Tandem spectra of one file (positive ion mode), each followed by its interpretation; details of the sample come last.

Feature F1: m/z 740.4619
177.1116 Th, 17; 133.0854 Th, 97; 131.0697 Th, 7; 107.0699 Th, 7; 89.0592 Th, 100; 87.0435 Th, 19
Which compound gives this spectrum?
Likely HO-PEG16-OH, OCCOCCOCCOCCOCCOCCOCCOCCOCCOCCOCCOCCOCCOCCOCCOCCO (C32H66O17, [M+NH4]+). Likely class: Organooxygen compounds. Retention time: 4.5 min.
Ranked candidates for C32H66O17 [M+NH4]+: HO-PEG16-OH, OCCOCCOCCOCCOCCOCCOCCOCCOCCOCCOCCOCCOCCOCCOCCOCCO, p=0.83; none of these, p=0.17
Peak formulas, by exact mass: 177.1116 = C8H17O4+ from *CCOCCOCCOCCO; 133.0854 = C6H13O3+ from *CCOCCOCCO; 131.0697 = C6H11O3+; 107.0699 = C4H11O3+ from *OCCOCCO; 89.0592 = C4H9O2+ from *CCOCCO; 87.0435 = C4H7O2+

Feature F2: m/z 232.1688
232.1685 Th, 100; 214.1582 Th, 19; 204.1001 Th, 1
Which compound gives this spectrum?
Likely formula C15H21NO ([M+H]+, ion C15H22NO+). Retention time: 4.4 min.
Ranked candidates for C15H21NO [M+H]+: 1,7,7-trimethyl-2-pyridin-2-ylbicyclo[2.2.1]heptan-2-ol, CC1(C)C2CCC1(C)C(O)(c1ccccn1)C2, p=0.13; 1,3,3-trimethyl-2-pyridin-2-ylbicyclo[2.2.1]heptan-2-ol, CC12CCC(C1)C(C)(C)C2(O)c1ccccn1, p=0.03; none of these, p=0.84
Peak formulas, by exact mass: 232.1685 = precursor; 214.1582 = C15H20N+ (H2O lost)

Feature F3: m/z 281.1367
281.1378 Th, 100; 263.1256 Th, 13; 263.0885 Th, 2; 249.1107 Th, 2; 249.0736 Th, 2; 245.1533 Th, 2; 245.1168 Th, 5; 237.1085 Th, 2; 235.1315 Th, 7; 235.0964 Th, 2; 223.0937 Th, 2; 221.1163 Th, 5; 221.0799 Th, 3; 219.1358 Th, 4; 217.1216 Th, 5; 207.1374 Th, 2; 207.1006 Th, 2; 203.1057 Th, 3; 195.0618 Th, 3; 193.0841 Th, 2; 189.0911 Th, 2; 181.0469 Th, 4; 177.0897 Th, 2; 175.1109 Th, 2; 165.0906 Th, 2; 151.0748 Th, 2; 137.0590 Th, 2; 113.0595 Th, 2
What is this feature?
Likely formula C15H20O5 ([M+H]+, ion C15H21O5+). Retention time: 4.6 min.
Peak formulas, by exact mass: 281.1378 = precursor; 249.1107 = C14H17O4+ (CH4O lost); 245.1168 = C15H17O3+ (2 H2O lost); 235.1315 = C14H19O3+ (CH2O2 lost); 235.0964 = C13H15O4+ (C2H6O lost); 221.1163 = C13H17O3+ (C2H4O2 lost); 221.0799 = C12H13O4+ (C3H8O lost); 217.1216 = C14H17O2+ (CH2O2 + H2O lost); 207.1374 = C13H19O2+ (C2H2O3 lost); 207.1006 = C12H15O3+ (C3H6O2 lost); 203.1057 = C13H15O2+ (C2H6O3 lost); 189.0911 = C12H13O2+ (C3H8O3 lost); 177.0897 = C11H13O2+; 175.1109 = C12H15O+; 165.0906 = C10H13O2+; 151.0748 = C9H11O2+; 137.0590 = C8H9O2+; 113.0595 = C6H9O2+

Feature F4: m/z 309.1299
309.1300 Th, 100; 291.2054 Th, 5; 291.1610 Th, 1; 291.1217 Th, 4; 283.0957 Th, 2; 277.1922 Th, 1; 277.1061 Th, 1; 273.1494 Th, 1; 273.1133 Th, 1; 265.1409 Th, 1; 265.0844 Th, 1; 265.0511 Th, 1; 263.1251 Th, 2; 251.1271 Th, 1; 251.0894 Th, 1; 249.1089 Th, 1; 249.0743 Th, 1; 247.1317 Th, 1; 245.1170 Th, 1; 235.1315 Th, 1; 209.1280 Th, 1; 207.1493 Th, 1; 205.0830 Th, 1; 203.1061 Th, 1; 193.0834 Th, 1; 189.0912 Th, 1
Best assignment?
Likely formula C14H22O6 ([M+Na]+, ion C14H22NaO6+). Retention time: 4.4 min.

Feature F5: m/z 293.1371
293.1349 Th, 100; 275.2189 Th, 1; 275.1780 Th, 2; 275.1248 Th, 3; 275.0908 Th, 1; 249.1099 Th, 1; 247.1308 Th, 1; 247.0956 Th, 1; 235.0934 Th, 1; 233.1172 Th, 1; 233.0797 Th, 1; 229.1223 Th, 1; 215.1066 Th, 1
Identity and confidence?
Mass differences fit CH2O2 to 247.1308, C2H6O to 247.0956, C2H4O2 to 233.1172, CH2O2 + H2O to 229.1223. No confident formula. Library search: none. Retention time: 4.5 min.

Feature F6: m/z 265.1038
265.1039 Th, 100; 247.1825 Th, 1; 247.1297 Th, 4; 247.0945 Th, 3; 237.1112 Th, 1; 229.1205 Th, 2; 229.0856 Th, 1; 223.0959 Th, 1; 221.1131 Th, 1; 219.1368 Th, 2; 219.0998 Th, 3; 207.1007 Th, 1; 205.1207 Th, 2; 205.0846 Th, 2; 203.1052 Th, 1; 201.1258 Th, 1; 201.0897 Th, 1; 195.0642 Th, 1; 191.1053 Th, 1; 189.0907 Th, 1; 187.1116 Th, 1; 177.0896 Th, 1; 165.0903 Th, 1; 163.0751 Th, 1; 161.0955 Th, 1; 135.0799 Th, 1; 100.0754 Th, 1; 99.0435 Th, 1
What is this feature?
Composition C12H18NaO5+; not identified further. Another ion of the same compound would help confirm this. Retention time: 4.1 min.

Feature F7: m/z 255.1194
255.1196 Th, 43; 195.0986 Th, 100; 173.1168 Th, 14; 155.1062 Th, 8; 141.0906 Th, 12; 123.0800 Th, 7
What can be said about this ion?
Tentative composition C11H20NaO5+. Retention time: 4.7 min.
Peak formulas, by exact mass: 255.1196 = precursor; 195.0986 = C9H16NaO3+ (C2H4O2 lost); 173.1168 = C9H17O3+ (C2H3NaO2 lost); 155.1062 = C9H15O2+; 141.0906 = C8H13O2+; 123.0800 = C8H11O+

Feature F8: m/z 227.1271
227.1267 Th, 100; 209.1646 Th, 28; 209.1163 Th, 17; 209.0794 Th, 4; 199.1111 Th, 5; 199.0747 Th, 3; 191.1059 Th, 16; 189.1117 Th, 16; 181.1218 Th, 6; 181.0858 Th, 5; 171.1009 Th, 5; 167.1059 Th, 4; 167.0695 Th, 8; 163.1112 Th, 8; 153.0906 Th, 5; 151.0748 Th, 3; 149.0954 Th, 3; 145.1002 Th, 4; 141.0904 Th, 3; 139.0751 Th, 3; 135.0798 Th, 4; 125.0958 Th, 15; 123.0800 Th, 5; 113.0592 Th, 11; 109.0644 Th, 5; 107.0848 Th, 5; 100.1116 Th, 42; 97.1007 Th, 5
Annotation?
Likely formula C12H18O4 ([M+H]+, ion C12H19O4+). Retention time: 4.3 min.
Peak formulas, by exact mass: 227.1267 = precursor; 209.1163 = C12H17O3+ (H2O lost); 191.1059 = C12H15O2+ (2 H2O lost); 189.1117 = C9H17O4+ (C3H2 lost); 181.1218 = C11H17O2+ (CH2O2 lost); 181.0858 = C10H13O3+ (C2H6O lost); 171.1009 = C9H15O3+ (C3H4O lost); 167.1059 = C10H15O2+ (C2H4O2 lost); 167.0695 = C9H11O3+ (C3H8O lost); 163.1112 = C11H15O+ (CH2O2 + H2O lost); 153.0906 = C9H13O2+ (C3H6O2 lost); 151.0748 = C9H11O2+ (C3H8O2 lost); 149.0954 = C10H13O+ (C2H6O3 lost); 145.1002 = C11H13+ (CH6O4 lost); 141.0904 = C8H13O2+ (C4H6O2 lost); 139.0751 = C8H11O2+ (C4H8O2 lost); 135.0798 = C9H11O+ (C3H8O3 lost); 125.0958 = C8H13O+; 123.0800 = C8H11O+; 113.0592 = C6H9O2+; 109.0644 = C7H9O+; 107.0848 = C8H11+; 97.1007 = C7H13+

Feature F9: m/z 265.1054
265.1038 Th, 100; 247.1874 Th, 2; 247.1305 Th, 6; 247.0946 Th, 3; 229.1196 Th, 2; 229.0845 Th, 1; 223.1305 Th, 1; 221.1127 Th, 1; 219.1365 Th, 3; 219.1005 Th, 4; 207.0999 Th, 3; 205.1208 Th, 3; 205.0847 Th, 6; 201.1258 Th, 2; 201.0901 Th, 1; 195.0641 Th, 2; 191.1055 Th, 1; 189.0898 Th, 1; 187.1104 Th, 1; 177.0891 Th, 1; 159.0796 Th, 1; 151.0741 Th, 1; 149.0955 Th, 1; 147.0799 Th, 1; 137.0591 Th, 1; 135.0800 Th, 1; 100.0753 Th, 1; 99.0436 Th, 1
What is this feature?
Mass differences fit H2O to 247.0946, CH2O2 to 219.1005, C2H4O2 to 205.0847, C2H2O3 to 191.1055. Low-mass fragments fit 159.0796 C11H11O+, 149.0955 C10H13O+, 137.0591 C8H9O2+, 135.0800 C9H11O+, 100.0753 C5H10NO+, 99.0436 C5H7O2+. No confident formula. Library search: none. Retention time: 4.6 min.

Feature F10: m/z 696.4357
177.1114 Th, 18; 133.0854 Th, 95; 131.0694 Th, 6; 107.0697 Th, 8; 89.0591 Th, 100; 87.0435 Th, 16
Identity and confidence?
Likely HO-PEG15-OH, OCCOCCOCCOCCOCCOCCOCCOCCOCCOCCOCCOCCOCCOCCOCCO (C30H62O16, [M+NH4]+). Likely class: Organooxygen compounds. Retention time: 4.4 min.
Ranked candidates for C30H62O16 [M+NH4]+: HO-PEG15-OH, OCCOCCOCCOCCOCCOCCOCCOCCOCCOCCOCCOCCOCCOCCOCCO, p=0.89; none of these, p=0.11
Peak formulas, by exact mass: 177.1114 = C8H17O4+ from *CCOCCOCCOCCO; 133.0854 = C6H13O3+ from *CCOCCOCCO; 131.0694 = C6H11O3+; 107.0697 = C4H11O3+ from *OCCOCCO; 89.0591 = C4H9O2+ from *CCOCCO; 87.0435 = C4H7O2+

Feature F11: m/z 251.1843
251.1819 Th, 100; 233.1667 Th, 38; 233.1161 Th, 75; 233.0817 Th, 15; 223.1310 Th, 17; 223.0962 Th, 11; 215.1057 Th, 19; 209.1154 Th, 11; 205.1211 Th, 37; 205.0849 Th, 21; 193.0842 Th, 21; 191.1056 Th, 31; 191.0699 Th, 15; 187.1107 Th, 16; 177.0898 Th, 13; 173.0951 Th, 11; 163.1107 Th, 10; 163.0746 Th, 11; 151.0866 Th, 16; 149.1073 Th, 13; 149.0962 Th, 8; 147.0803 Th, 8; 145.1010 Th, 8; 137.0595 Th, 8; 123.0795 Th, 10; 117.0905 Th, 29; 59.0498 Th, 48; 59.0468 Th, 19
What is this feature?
Likely formula C12H26O5 ([M+H]+, ion C12H27O5+). Retention time: 4.2 min.

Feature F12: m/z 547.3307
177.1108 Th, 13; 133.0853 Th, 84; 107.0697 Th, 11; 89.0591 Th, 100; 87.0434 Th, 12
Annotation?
Likely dodecaethylene glycol, OCCOCCOCCOCCOCCOCCOCCOCCOCCOCCOCCOCCO (C24H50O13, [M+H]+). Likely class: Organooxygen compounds. Retention time: 4.0 min.
Ranked candidates for C24H50O13 [M+H]+: dodecaethylene glycol, OCCOCCOCCOCCOCCOCCOCCOCCOCCOCCOCCOCCO, p=0.83; none of these, p=0.17
Peak formulas, by exact mass: 177.1108 = C8H17O4+ from *CCOCCOCCOCCO; 133.0853 = C6H13O3+ from *CCOCCOCCO; 107.0697 = C4H11O3+ from *OCCOCCO; 89.0591 = C4H9O2+ from *CCOCCO; 87.0434 = C4H7O2+

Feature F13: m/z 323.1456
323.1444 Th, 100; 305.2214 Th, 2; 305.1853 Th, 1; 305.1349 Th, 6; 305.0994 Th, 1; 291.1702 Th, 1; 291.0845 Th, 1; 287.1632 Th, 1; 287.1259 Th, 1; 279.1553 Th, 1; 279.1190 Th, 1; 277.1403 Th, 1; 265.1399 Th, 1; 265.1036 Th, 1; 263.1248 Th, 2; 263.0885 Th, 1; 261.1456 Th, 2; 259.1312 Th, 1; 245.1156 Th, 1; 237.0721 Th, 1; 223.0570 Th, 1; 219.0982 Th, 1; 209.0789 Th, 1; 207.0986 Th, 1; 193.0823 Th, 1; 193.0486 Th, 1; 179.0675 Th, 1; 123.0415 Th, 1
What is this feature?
Tentative composition C15H24NaO6+. Retention time: 4.6 min.
Peak formulas, by exact mass: 323.1444 = precursor; 305.1349 = C15H22NaO5+ (H2O lost); 279.1553 = C14H24NaO4+ (CO2 lost); 279.1190 = C13H20NaO5+ (C2H4O lost); 277.1403 = C14H22NaO4+ (CH2O2 lost); 265.1399 = C13H22NaO4+ (C2H2O2 lost); 265.1036 = C12H18NaO5+ (C3H6O lost); 263.1248 = C13H20NaO4+ (C2H4O2 lost); 263.0885 = C12H16NaO5+ (C3H8O lost); 261.1456 = C14H22NaO3+ (CH2O3 lost); 245.1156 = C15H17O3+ (H7NaO3 lost); 237.0721 = C10H14NaO5+ (C5H10O lost); 223.0570 = C9H12NaO5+; 219.0982 = C11H16NaO3+; 207.0986 = C10H16NaO3+; 193.0823 = C9H14NaO3+; 179.0675 = C8H12NaO3+; 123.0415 = C5H8NaO2+

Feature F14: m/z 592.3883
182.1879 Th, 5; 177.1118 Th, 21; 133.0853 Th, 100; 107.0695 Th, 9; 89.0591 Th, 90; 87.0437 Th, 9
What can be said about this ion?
Likely formula C26H54O13 ([M+NH4]+, ion C26H58NO13+). Likely class: Organooxygen compounds. Retention time: 4.0 min.
Ranked candidates for C26H54O13 [M+NH4]+: CCOCCOCCOCCOCCOCCOCCOCCOCCOCCOCCOCCOCCO, p=0.16; OCCOCCOCCOCCOCCOCCCCOCCOCCOCCOCCOCCOCCO, p=0.09; none of these, p=0.75
Peak formulas, by exact mass: 177.1118 = C8H17O4+; 133.0853 = C6H13O3+; 107.0695 = C4H11O3+; 89.0591 = C4H9O2+; 87.0437 = C4H7O2+

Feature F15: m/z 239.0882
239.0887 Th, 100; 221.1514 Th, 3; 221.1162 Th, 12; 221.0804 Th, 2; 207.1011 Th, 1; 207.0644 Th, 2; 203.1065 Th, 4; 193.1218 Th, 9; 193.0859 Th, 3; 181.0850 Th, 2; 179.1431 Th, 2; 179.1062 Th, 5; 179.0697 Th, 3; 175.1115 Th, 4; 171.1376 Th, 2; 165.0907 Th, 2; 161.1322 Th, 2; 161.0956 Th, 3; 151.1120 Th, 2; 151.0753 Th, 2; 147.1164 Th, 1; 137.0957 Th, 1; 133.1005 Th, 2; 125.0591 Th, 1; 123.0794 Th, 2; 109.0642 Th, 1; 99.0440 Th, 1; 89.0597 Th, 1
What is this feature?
Tentative composition C10H16NaO5+. This spectrum alone may not be enough to confirm it. Retention time: 4.7 min.

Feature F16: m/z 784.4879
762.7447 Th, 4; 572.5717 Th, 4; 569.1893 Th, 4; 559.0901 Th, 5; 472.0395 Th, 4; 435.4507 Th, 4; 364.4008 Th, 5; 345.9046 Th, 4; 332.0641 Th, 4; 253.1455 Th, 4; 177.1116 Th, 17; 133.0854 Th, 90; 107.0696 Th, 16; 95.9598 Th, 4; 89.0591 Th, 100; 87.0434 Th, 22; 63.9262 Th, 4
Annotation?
Likely HO-PEG17-OH, OCCOCCOCCOCCOCCOCCOCCOCCOCCOCCOCCOCCOCCOCCOCCOCCOCCO (C34H70O18, [M+NH4]+). Likely class: Organooxygen compounds. Retention time: 4.6 min.
Ranked candidates for C34H70O18 [M+NH4]+: HO-PEG17-OH, OCCOCCOCCOCCOCCOCCOCCOCCOCCOCCOCCOCCOCCOCCOCCOCCOCCO, p=0.85; none of these, p=0.15
Peak formulas, by exact mass: 177.1116 = C8H17O4+ from *CCOCCOCCOCCO; 133.0854 = C6H13O3+ from *CCOCCOCCO; 107.0696 = C4H11O3+ from *OCCOCCO; 89.0591 = C4H9O2+ from *CCOCCO; 87.0434 = C4H7O2+

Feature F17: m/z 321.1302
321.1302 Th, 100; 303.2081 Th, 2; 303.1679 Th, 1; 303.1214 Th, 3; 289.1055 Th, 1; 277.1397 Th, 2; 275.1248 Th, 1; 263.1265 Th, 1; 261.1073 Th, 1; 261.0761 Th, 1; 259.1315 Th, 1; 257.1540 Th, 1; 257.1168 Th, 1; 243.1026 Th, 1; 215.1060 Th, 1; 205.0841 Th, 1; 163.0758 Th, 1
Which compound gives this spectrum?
Tentative composition C15H22NaO6+. This scan alone may not settle the call. Retention time: 4.5 min.

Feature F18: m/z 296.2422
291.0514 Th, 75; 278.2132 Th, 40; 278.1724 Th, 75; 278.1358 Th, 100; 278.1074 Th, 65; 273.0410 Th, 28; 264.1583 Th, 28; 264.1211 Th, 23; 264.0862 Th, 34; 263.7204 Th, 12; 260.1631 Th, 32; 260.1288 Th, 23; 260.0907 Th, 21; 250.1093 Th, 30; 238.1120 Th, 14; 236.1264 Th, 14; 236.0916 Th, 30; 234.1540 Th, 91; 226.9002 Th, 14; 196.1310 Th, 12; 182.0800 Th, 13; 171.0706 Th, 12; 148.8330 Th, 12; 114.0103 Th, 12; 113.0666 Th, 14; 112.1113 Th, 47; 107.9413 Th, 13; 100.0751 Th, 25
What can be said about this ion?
No confident formula. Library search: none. Retention time: 4.2 min.

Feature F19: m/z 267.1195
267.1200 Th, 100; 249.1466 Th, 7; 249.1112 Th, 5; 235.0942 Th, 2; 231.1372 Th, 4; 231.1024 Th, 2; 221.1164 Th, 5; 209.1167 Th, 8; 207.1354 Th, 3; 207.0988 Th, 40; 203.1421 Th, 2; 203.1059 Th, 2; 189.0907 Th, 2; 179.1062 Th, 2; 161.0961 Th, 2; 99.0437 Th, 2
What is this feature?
Tentative composition C12H20NaO5+. Possibly formed in the source. Retention time: 4.7 min.
Peak formulas, by exact mass: 267.1200 = precursor; 209.1167 = C12H17O3+ (H3NaO2 lost); 207.0988 = C10H16NaO3+ (C2H4O2 lost); 189.0907 = C12H13O2+ (H7NaO3 lost); 179.1062 = C11H15O2+ (CH5NaO3 lost); 161.0961 = C11H13O+; 99.0437 = C5H7O2+

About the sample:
Source given for the study: environmental samples
Acquired on: LTQ Orbitrap Elite
Study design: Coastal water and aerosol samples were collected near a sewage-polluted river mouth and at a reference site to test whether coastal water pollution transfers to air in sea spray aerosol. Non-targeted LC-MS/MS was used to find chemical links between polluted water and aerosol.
Material: sea spray aerosol on filter
Dataset: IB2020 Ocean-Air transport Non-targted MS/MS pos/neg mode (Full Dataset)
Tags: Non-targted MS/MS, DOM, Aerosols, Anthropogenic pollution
